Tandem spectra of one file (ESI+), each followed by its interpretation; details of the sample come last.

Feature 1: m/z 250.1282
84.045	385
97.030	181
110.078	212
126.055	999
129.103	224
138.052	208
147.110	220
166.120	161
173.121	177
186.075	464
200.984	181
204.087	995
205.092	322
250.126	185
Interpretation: Ion formula probably C10H20NO6+. It comes off at 1.6 min.

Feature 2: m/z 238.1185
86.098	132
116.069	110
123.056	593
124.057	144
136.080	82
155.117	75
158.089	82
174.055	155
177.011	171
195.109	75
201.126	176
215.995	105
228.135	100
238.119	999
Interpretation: Ion formula probably C11H16N3O3+. This ion alone may not settle the call. It comes off at 1.6 min.

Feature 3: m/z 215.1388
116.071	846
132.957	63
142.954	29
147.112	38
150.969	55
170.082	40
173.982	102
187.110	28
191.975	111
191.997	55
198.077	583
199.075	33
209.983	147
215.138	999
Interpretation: Ion C10H19N2O3+, likely [M+H]+ of C10H18N2O3; structure open. It comes off at 1.6 min.

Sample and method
Species: Mus musculus
Acquired on: maXis
Study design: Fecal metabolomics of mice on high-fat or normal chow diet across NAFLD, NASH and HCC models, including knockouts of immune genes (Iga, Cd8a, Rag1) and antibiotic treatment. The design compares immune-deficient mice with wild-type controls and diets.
Genotype: Iga knockout
Treatment: high-fat diet
Antibiotics: none
Time: 6 months
Extract: ethanol-water (9:1)
Health: NASH, obesity, no IgA
Method: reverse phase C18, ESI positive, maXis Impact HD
Strain: C57Bl/6
Material: feces
Project: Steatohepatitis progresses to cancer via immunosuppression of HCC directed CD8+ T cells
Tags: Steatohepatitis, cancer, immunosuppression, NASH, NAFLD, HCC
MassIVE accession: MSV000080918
